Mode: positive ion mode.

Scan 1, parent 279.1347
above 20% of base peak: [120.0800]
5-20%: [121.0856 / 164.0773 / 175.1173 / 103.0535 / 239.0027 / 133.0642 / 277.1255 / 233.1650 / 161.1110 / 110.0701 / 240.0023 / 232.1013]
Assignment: Fragments with one fitting formula: 120.0800 C8H10N+, 103.0535 C8H7+. Candidate ion formulas, none certain: C14H19N2O4+ 0.34. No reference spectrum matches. Retention 3.4 min.

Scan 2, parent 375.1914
above 20% of base peak: [375.1908 [C20H27N2O5+ (precursor)] / 315.1702 [C18H23N2O3+] / 243.1325 [C11H19N2O4+] / 215.1382 [C10H19N2O3+] / 312.1588 [C19H22NO3+] / 252.1396 / 197.1296 / 132.1013 [C6H14NO2+] / 186.0913 [C12H12NO+] / 224.1442 / 316.1752 / 297.1587 [C18H21N2O2+]]
5-20%: [116.0681 / 222.1277 [C16H16N+] / 156.0812 [C11H10N+] / 245.1854 / 339.1703 [C20H23N2O3+] / 168.0815 [C12H10N+] / 240.1379 [C16H18NO+] / 225.1263 [C16H17O+] / 157.1337 [C8H17N2O+] / 188.0705 [C11H10NO2+] / 129.1022 [C6H13N2O+] / 244.1354 / 270.1493 [C17H20NO2+] / 182.0946 / 266.1517 [C15H22O4+•] / 294.1491 [C19H20NO2+]]
Assignment: C20H27N2O5+; most likely C20H26N2O5 as [M+H]+. No structure assigned. Confidence 0.75. Retention 3.5 min.

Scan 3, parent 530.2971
above 20% of base peak: [229.1551 [C11H21N2O3+] / 530.2972 [C27H40N5O6+ (precursor)] / 155.0812 [C7H11N2O2+] / 127.0864 [C6H11N2O+]]
5-20%: [302.1499 [C16H20N3O3+] / 376.2184 [C15H30N5O6+] / 120.0789 / 180.1016 [C10H14NO2+] / 230.1544 [C15H20NO+] / 303.1716 [C20H21N3+•] / 400.1962 [C20H26N5O4+] / 183.1482 [C10H19N2O+] / 528.2782 / 371.1074 / 300.1709 [C17H22N3O2+] / 318.1866 / 512.2906 / 399.2014 [C21H27N4O4+] / 243.1681 / 288.1298 [C10H18N5O5+] / 493.0981 / 159.0909 [C10H11N2+] / 136.0765 [C8H10NO+] / 515.2556 / 217.1310 / 185.0933 / 147.0405 [C4H7N2O4+] / 209.0896]
Assignment: [M+H]+ of C27H39N5O6; a weak lead is CCC(C)C(NC(=O)C1CCCN1C(=O)C(Cc1ccccc1)NC(=O)C1CCCN1C(=O)CN)C(=O)O or something close to it. Confidence 0.51. Retention 4.0 min.
Chance of each structure for C27H39N5O6 [M+H]+: CC(C)CC(NC(=O)C1CCCN1C(=O)C(Cc1ccccc1)NC(=O)C1CCCN1C(=O)CN)C(=O)O 0.30; CCC(C)C(NC(=O)C1CCCN1C(=O)C(Cc1ccccc1)NC(=O)C1CCCN1C(=O)CN)C(=O)O 0.27; none of these 0.43

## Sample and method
Organism: Homo sapiens
Mass spectrometer: maXis
Study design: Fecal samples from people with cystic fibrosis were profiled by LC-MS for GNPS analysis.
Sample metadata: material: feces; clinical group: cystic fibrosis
Data set: CF Fecal study
Keywords: cystic fibrosis, fecal
